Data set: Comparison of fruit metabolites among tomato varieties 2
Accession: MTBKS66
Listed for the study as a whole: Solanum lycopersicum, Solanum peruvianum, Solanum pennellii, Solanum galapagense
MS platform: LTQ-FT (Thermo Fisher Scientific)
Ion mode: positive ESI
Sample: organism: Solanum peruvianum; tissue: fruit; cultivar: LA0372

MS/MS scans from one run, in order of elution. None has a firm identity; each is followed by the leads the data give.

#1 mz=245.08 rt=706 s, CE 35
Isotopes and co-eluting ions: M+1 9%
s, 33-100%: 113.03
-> Tentative composition C9H13N2O6+. A better scan would help confirm this.

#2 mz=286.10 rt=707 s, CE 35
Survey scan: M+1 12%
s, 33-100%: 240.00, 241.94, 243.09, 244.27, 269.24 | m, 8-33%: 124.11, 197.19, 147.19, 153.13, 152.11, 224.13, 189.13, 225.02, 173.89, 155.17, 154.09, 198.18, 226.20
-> Tentative composition C11H16N3O6+. This ion alone may not settle the call.

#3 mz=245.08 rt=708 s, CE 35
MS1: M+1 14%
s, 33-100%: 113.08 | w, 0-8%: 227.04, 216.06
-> Tentative composition C9H13N2O6+. A better scan would help confirm this.

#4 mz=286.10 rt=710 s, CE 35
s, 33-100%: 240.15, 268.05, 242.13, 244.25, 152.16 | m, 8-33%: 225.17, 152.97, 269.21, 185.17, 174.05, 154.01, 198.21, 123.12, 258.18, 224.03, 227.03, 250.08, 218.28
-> Tentative composition C11H16N3O6+. This ion alone may not settle the call.

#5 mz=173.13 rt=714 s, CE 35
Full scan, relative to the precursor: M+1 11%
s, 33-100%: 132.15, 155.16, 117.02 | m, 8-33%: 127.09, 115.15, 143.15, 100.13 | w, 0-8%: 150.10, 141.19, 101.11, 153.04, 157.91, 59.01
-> Tentative composition C8H17N2O2+. This ion alone may not settle the call.

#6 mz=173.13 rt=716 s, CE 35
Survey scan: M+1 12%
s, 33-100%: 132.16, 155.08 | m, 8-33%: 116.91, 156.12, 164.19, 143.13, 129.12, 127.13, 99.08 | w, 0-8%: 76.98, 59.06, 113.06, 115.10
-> Tentative composition C8H17N2O2+. This ion alone may not settle the call.

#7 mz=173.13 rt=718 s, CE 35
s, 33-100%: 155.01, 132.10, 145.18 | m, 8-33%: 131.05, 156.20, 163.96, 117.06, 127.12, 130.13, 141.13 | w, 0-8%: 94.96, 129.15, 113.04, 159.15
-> Tentative composition C8H17N2O2+. This ion alone may not settle the call.

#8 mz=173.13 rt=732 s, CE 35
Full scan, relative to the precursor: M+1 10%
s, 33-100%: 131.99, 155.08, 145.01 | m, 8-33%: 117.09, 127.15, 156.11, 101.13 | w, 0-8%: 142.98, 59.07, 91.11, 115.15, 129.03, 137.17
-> Tentative composition C8H17N2O2+. This ion alone may not settle the call.

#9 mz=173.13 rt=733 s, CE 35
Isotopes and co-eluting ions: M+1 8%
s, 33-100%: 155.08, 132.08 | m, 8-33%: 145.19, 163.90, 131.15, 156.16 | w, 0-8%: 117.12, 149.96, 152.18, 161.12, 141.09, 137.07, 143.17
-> Tentative composition C8H17N2O2+. This ion alone may not settle the call.

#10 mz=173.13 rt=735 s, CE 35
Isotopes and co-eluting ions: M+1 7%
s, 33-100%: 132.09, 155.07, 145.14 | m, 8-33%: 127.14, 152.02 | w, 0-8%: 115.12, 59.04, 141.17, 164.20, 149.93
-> Tentative composition C8H17N2O2+. This ion alone may not settle the call.

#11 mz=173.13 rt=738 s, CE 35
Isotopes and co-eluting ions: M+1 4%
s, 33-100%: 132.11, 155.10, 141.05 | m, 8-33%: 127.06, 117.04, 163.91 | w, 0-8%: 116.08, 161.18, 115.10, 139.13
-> Tentative composition C8H17N2O2+. This ion alone may not settle the call.

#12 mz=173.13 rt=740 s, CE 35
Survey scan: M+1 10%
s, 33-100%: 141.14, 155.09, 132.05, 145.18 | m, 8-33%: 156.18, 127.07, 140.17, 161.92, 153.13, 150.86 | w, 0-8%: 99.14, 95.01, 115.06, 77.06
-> Tentative composition C8H17N2O2+. This ion alone may not settle the call.

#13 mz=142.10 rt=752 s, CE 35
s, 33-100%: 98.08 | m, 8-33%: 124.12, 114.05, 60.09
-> Tentative composition C6H12N3O+. A better scan would help confirm this.

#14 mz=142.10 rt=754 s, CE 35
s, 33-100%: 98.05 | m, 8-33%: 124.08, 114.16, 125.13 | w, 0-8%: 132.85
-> Tentative composition C6H12N3O+. A better scan would help confirm this.

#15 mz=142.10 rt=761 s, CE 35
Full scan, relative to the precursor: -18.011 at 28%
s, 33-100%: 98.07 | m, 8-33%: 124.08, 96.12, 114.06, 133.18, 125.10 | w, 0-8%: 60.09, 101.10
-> Tentative composition C6H12N3O+. A better scan would help confirm this.

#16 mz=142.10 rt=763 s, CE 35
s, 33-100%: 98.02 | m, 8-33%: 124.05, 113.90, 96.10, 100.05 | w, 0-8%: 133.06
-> Tentative composition C6H12N3O+. A better scan would help confirm this.

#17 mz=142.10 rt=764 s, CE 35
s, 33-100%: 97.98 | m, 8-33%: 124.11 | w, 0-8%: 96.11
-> Tentative composition C6H12N3O+.

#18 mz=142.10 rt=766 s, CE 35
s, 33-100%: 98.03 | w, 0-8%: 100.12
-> Ion formula C6H12N3O+; adduct and structure open. A better scan would help confirm this.

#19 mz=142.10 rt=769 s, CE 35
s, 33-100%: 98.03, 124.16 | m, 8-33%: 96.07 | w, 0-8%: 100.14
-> Tentative composition C6H12N3O+. A better scan would help confirm this.

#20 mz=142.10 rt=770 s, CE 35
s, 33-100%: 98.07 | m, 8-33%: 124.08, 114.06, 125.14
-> Tentative composition C6H12N3O+. A better scan would help confirm this.

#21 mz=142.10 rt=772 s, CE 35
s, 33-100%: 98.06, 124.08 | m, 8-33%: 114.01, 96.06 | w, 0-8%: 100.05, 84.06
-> Ion formula C6H12N3O+; adduct and structure open. A better scan would help confirm this.

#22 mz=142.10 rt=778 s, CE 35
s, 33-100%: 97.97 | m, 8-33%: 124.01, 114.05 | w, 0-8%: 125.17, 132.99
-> Tentative composition C6H12N3O+. A better scan would help confirm this.

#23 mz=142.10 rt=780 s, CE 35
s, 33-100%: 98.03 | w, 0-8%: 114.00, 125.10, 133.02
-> Tentative composition C6H12N3O+. A better scan would help confirm this.

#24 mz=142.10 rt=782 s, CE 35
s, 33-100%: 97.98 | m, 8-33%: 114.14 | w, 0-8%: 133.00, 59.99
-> Tentative composition C6H12N3O+. A better scan would help confirm this.

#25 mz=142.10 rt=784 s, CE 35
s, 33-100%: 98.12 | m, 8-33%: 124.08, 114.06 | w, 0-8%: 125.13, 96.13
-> Tentative composition C6H12N3O+. A better scan would help confirm this.
